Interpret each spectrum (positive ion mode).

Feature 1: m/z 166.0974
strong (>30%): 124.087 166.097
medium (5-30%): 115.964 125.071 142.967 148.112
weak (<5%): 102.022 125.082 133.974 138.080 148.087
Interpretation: Unassigned. Elutes at 7.2 min.

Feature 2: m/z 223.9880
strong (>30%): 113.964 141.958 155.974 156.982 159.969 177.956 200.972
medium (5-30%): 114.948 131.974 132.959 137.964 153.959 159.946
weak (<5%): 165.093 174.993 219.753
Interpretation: Likely inorganic or metal-containing ion. Elutes at 7.3 min.

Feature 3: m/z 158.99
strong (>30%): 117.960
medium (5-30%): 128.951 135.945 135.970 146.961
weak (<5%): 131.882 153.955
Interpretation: Likely inorganic or metal-containing ion. Elutes at 7.2 min.

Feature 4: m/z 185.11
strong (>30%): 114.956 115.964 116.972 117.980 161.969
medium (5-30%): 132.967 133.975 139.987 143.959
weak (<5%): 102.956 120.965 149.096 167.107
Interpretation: Likely inorganic or metal-containing ion. Elutes at 7.2 min.

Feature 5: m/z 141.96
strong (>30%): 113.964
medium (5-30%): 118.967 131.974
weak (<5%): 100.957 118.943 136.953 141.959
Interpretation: Likely inorganic or metal-containing ion. Elutes at 7.2 min.

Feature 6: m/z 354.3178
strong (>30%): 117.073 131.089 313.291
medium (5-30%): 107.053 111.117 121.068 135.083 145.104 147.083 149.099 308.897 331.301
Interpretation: Small ions: 111.117 C8H15+. Elutes at 7.2 min.

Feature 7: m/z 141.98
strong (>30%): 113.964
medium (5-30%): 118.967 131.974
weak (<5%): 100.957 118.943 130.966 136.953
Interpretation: Likely inorganic or metal-containing ion. Elutes at 7.2 min.

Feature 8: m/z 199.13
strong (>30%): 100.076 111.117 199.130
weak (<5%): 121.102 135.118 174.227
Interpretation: No annotation. Elutes at 7.1 min.

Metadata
MS platform: qExactive
This injection: run type: blank; method: C18 reversed phase, positive mode, QExactive, data-dependent MS/MS
Dataset: Fermentation Festival Samples GNPS
Accession: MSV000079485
